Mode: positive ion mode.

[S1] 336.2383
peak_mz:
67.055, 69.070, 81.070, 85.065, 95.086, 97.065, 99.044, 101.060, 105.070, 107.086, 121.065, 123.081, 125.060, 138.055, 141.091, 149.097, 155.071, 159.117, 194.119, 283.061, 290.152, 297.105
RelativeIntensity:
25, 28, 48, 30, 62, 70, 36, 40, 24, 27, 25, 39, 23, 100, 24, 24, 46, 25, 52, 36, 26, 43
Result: Tentative composition C16H34NO6+. The call may need more than this one scan. Confidence 0.56. RT = 236 s.
Assigned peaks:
- m/z 67.055 C5H7+
- m/z 69.070 C5H9+
- m/z 81.070 C6H9+
- m/z 85.065 C5H9O+
- m/z 95.086 C7H11+
- m/z 97.065 C6H9O+
- m/z 99.044 C5H7O2+
- m/z 101.060 C5H9O2+
- m/z 105.070 C8H9+
- m/z 107.086 C8H11+
- m/z 121.065 C8H9O+
- m/z 123.081 C8H11O+
- m/z 125.060 C7H9O2+
- m/z 141.091 C8H13O2+
- m/z 149.097 C10H13O+
- m/z 155.071 C8H11O3+
- m/z 159.117 C12H15+

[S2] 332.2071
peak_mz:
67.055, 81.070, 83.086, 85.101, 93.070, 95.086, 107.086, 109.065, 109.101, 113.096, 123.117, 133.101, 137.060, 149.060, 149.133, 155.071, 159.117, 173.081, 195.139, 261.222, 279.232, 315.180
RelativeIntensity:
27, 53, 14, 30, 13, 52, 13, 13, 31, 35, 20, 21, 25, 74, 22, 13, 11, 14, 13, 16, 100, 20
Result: Tentative composition C16H30NO6+. A better scan would help confirm this. Confidence 0.81. RT = 239 s.
Assigned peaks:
- m/z 67.055 C5H7+
- m/z 81.070 C6H9+
- m/z 83.086 C6H11+
- m/z 85.101 C6H13+
- m/z 93.070 C7H9+
- m/z 95.086 C7H11+
- m/z 107.086 C8H11+
- m/z 109.065 C7H9O+
- m/z 109.101 C8H13+
- m/z 113.096 C7H13O+
- m/z 123.117 C9H15+
- m/z 133.101 C10H13+
- m/z 137.060 C8H9O2+
- m/z 149.060 C9H9O2+
- m/z 149.133 C11H17+
- m/z 155.071 C8H11O3+
- m/z 159.117 C12H15+
- m/z 173.081 C8H13O4+
- m/z 195.139 C12H19O2+
- m/z 315.180 C16H27O6+

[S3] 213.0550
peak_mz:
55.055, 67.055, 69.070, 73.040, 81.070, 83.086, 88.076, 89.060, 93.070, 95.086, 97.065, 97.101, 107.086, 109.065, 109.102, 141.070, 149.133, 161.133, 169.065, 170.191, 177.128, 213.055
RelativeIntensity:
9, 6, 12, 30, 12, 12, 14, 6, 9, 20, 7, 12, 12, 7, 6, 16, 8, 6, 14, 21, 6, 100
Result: Tentative composition C13H9O3+. The call may need more than this one scan. RT = 239 s

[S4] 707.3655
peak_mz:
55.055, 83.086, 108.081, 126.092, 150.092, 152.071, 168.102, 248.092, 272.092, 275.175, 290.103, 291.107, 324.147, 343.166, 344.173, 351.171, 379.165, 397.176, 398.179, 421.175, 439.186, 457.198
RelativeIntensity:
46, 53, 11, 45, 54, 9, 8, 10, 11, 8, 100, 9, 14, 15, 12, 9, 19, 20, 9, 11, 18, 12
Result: Low-mass fragments fit 152.071 C8H10NO2+, 150.092 C9H12NO+, 126.092 C7H12NO+, 108.081 C7H10N+, 83.086 C6H11+, 55.055 C4H7+. RT = 242 s

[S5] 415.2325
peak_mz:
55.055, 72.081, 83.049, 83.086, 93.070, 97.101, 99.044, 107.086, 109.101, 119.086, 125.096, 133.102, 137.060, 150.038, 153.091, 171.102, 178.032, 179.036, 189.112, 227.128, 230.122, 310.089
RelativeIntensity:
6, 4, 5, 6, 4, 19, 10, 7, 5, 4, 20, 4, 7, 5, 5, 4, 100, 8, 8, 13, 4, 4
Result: Tentative composition C21H35O8+. A better scan would help confirm this. Some main peaks are unassigned, so the spectrum may be mixed. RT = 244 s

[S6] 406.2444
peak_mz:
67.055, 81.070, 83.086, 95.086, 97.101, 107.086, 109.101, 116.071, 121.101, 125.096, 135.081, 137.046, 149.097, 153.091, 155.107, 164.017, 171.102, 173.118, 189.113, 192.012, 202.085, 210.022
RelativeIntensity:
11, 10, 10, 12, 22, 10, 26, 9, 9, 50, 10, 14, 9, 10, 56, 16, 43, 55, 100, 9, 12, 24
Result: C19H36NO8+; most likely C19H32O8 as [M+NH4]+. No structure assigned. A better scan would help confirm this. Confidence 0.89. RT = 245 s.
Chance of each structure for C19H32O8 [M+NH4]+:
- 9-(8-carboxyoctanoyloxymethoxy)-9-oxononanoic acid, O=C(O)CCCCCCCC(=O)OCOC(=O)CCCCCCCC(=O)O, p=0.16
- O=C(O)CCCCCCCC(=O)OC(CCCCCCCC(=O)O)C(=O)O (in silico), p=0.03
- something else, p=0.81
Assigned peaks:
- m/z 67.055 C5H7+
- m/z 81.070 C6H9+
- m/z 83.086 C6H11+
- m/z 95.086 C7H11+
- m/z 97.101 C7H13+
- m/z 107.086 C8H11+
- m/z 109.101 C8H13+
- m/z 121.101 C9H13+
- m/z 125.096 C8H13O+
- m/z 135.081 C9H11O+
- m/z 149.097 C10H13O+
- m/z 153.091 C9H13O2+
- m/z 155.107 C9H15O2+
- m/z 171.102 C9H15O3+
- m/z 173.118 C9H17O3+
- m/z 189.113 C9H17O4+

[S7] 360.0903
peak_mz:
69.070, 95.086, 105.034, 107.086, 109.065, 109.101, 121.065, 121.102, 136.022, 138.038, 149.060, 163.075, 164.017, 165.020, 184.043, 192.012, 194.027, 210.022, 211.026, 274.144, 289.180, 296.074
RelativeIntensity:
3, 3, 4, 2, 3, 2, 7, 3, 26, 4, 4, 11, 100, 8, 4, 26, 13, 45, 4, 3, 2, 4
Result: Tentatively COc1ccc(C2Sc3ccccc3N(CC(=O)O)C(=O)C2O)cc1 (C18H17NO5S, [M+H]+). Class: Benzothiazepines. Confidence 0.66. RT = 247 s.
Chance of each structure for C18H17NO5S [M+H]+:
- COc1ccc(C2Sc3ccccc3N(CC(=O)O)C(=O)C2O)cc1, p=0.66
- something else, p=0.34
Assigned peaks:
- m/z 105.034 C7H5O+
- m/z 121.065 C8H9O+
- m/z 136.022 C7H6NS+
- m/z 149.060 C9H9O2+
- m/z 163.075 C10H11O2+
- m/z 164.017 C8H6NOS+
- m/z 184.043 C8H10NO2S+
- m/z 192.012 C9H6NO2S+
- m/z 194.027 C9H8NO2S+
- m/z 210.022 C9H8NO3S+

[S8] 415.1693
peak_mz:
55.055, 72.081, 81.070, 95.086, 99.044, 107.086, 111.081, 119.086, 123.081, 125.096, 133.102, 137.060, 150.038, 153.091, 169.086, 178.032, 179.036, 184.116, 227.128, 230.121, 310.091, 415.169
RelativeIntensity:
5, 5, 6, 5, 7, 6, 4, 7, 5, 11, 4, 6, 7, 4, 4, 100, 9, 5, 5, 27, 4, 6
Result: [M+H]+ of C22H26N2O4S, probably Diltiazem, COc1ccc(C2Sc3ccccc3N(CCN(C)C)C(=O)C2OC(C)=O)cc1. Confidence 0.77. RT = 247 s.
Chance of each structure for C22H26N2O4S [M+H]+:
- Diltiazem, COc1ccc(C2Sc3ccccc3N(CCN(C)C)C(=O)C2OC(C)=O)cc1, p=0.77
- COc1ccc(C2Sc3ccccc3N(C(C)N(C)C)C(=O)C2OC(C)=O)cc1, p=0.07
- COc1ccc(C2(OC(C)=O)CC(=O)N(CCN(C)C)c3ccccc3S2)cc1, p=0.04
- COc1ccc(C2CC(=O)N(CCN(C)C)c3ccccc3S2)c(OC(C)=O)c1, p=0.03
- something else, p=0.09
Assigned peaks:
- m/z 55.055 C4H7+
- m/z 72.081 C4H10N+ from *CCN(C)C
- m/z 81.070 C6H9+
- m/z 95.086 C7H11+
- m/z 99.044 C5H7O2+
- m/z 107.086 C8H11+
- m/z 111.081 C7H11O+
- m/z 119.086 C9H11+
- m/z 123.081 C8H11O+
- m/z 125.096 C8H13O+
- m/z 133.102 C10H13+
- m/z 137.060 C8H9O2+
- m/z 150.038 C8H8NS+
- m/z 153.091 C9H13O2+
- m/z 169.086 C9H13O3+
- m/z 178.032 C9H8NOS+
- m/z 184.116 C10H18NS+
- m/z 227.128 C12H19O4+
- m/z 230.121 C11H20NO2S+
- m/z 310.091 C18H16NO2S+
- m/z 415.169 C22H27N2O4S+ precursor

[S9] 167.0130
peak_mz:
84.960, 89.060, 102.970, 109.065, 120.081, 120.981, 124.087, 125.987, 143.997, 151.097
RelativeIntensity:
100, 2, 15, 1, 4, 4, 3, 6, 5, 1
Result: Likely inorganic or metal-containing ion. Confidence 0.80. RT = 253 s

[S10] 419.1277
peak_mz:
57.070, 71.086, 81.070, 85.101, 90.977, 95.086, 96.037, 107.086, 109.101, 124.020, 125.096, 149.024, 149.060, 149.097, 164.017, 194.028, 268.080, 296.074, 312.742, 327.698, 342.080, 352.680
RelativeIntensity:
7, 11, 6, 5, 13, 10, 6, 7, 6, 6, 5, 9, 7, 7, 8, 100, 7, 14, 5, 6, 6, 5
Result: Tentative composition C20H23N2O6S+. This ion alone may not settle the call. Confidence 0.88. RT = 264 s.
Assigned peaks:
- m/z 57.070 C4H9+
- m/z 71.086 C5H11+
- m/z 81.070 C6H9+
- m/z 85.101 C6H13+
- m/z 95.086 C7H11+
- m/z 107.086 C8H11+
- m/z 109.101 C8H13+
- m/z 125.096 C8H13O+
- m/z 149.024 C8H5O3+
- m/z 149.060 C9H9O2+
- m/z 149.097 C10H13O+
- m/z 164.017 C8H6NOS+
- m/z 194.028 C9H8NO2S+
- m/z 268.080 C16H14NOS+
- m/z 296.074 C17H14NO2S+
- m/z 342.080 C18H16NO4S+

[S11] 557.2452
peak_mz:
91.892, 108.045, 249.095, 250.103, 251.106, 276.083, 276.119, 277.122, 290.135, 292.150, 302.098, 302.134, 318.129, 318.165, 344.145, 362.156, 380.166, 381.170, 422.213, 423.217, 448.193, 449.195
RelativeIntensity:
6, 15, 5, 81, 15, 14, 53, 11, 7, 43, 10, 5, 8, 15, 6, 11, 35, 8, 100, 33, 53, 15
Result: Tentatively O-Hydroxyatorvastatin lactone, CC(C)c1c(C(=O)Nc2ccccc2O)c(-c2ccccc2)c(-c2ccc(F)cc2)n1CCC1CC(O)CC(=O)O1 or a related isomer (C33H33FN2O5, [M+H]+). Class: Pyrroles. Confidence 0.51. RT = 265 s.
Chance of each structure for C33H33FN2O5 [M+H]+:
- O-Hydroxyatorvastatin lactone, CC(C)c1c(C(=O)Nc2ccccc2O)c(-c2ccccc2)c(-c2ccc(F)cc2)n1CCC1CC(O)CC(=O)O1, p=0.14
- P-Hydroxyatorvastatin lactone, CC(C)c1c(C(=O)Nc2ccc(O)cc2)c(-c2ccccc2)c(-c2ccc(F)cc2)n1CCC1CC(O)CC(=O)O1, p=0.09
- something else, p=0.77
Assigned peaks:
- m/z 108.045 C6H6NO+
- m/z 250.103 C17H13FN+
- m/z 276.083 C18H11FNO+
- m/z 276.119 C19H15FN+
- m/z 290.135 C20H17FN+
- m/z 292.150 C20H19FN+
- m/z 302.098 C20H13FNO+
- m/z 302.134 C21H17FN+
- m/z 318.165 C22H21FN+

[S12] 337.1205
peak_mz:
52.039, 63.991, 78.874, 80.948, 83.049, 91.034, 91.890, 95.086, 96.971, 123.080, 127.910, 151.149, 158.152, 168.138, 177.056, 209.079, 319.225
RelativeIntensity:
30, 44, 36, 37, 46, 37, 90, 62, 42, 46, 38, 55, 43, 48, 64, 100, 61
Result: The ion is C19H22KO3+. This ion alone may not settle the call. RT = 268 s

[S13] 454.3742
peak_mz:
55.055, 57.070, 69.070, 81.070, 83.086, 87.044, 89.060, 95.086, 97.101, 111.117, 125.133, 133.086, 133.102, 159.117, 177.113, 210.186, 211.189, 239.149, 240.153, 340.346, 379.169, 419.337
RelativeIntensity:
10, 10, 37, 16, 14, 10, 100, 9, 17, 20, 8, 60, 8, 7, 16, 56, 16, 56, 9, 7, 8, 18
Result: Tentative composition C23H52NO7+. A better scan would help confirm this. Confidence 0.82. RT = 275 s.
Assigned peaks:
- m/z 55.055 C4H7+
- m/z 57.070 C4H9+
- m/z 69.070 C5H9+
- m/z 81.070 C6H9+
- m/z 83.086 C6H11+
- m/z 87.044 C4H7O2+
- m/z 89.060 C4H9O2+
- m/z 95.086 C7H11+
- m/z 97.101 C7H13+
- m/z 111.117 C8H15+
- m/z 125.133 C9H17+
- m/z 133.086 C6H13O3+
- m/z 133.102 C10H13+
- m/z 159.117 C12H15+
- m/z 177.113 C8H17O4+
- m/z 210.186 C13H24NO+
- m/z 239.149 C10H23O6+
- m/z 419.337 C23H47O6+

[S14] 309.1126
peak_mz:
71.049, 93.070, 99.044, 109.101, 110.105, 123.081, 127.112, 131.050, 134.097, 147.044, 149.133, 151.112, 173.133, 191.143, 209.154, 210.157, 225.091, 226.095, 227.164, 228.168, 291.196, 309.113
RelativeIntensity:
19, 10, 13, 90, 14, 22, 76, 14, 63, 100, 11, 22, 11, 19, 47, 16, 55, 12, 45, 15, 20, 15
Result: Tentatively Bisdemethoxycurcumin, O=C(C=Cc1ccc(O)cc1)CC(=O)C=Cc1ccc(O)cc1 or a related isomer (C19H16O4, [M+H]+). RT = 277 s

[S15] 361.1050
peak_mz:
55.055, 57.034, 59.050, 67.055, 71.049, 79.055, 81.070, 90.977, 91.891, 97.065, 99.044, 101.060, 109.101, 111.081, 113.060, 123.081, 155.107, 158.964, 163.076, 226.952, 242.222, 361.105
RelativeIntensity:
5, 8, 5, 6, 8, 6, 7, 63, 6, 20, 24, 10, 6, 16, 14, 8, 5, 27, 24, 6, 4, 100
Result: The ion is C20H18NaO5+. This ion alone may not settle the call. Confidence 0.98. RT = 280 s.
Assigned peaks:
- m/z 55.055 C4H7+
- m/z 57.034 C3H5O+
- m/z 59.050 C3H7O+
- m/z 67.055 C5H7+
- m/z 71.049 C4H7O+
- m/z 79.055 C6H7+
- m/z 81.070 C6H9+
- m/z 97.065 C6H9O+
- m/z 99.044 C5H7O2+
- m/z 101.060 C5H9O2+
- m/z 109.101 C8H13+
- m/z 111.081 C7H11O+
- m/z 113.060 C6H9O2+
- m/z 123.081 C8H11O+
- m/z 163.076 C10H11O2+
- m/z 361.105 C20H18NaO5+ precursor

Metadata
Organism or sample type: Homo sapiens
Mass spectrometer: Q Exactive
Study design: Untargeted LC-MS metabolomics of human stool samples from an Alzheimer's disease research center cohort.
Material: stool
Title: U19 Stanford ADRC Samples
